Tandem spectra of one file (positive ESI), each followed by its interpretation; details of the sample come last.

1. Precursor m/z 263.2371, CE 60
55.0552 329 C4H7+
57.0708 165 C4H9+
67.0551 999 C5H7+
69.0708 162 C5H9+
79.0550 421 C6H7+
81.0706 877 C6H9+
91.0549 442 C7H7+
93.0704 295 C7H9+
95.0862 595 C7H11+
105.0704 220 C8H9+
107.0862 123 C8H11+
109.1016 235 C8H13+
119.0860 182 C9H11+
121.1015 140 C9H13+
133.1013 173 C10H13+
147.1170 87 C11H15+
245.2270 216 C18H29+ (loss of H2O)
263.2370 235 C18H31O+ (precursor)
-> Composition C18H31O+; not identified further. Class: Fatty Acyls. (p = 1.00). Elutes at 739 s.

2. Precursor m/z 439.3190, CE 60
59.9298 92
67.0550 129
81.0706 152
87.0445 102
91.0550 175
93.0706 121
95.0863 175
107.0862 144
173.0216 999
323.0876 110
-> Low-mass fragments fit 107.0862 C8H11+, 95.0863 C7H11+, 93.0706 C7H9+, 91.0550 C7H7+, 87.0445 C4H7O2+, 81.0706 C6H9+, 67.0550 C5H7+. Formula candidates: C27H44NaO3+ (score 0.19, explains 85%). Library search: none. Elutes at 742 s.

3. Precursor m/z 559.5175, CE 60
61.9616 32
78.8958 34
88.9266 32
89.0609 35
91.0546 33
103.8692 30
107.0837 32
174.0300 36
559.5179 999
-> Composition C34H68N2NaO2+; not identified further. Another ion of the same compound would help confirm this. Elutes at 750 s.

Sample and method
Acquired on: Thermo Q Exactive Orbitrap
Preparation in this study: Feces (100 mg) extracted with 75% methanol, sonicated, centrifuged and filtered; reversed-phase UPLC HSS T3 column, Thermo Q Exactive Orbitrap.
Run type: pooled QC
Run details: duration: 2 weeks; material: Feces; chromatography: Reversed phase; ACQUITY UPLC HSS T3 (100 x 2.1mm, 1.8um)
Dataset: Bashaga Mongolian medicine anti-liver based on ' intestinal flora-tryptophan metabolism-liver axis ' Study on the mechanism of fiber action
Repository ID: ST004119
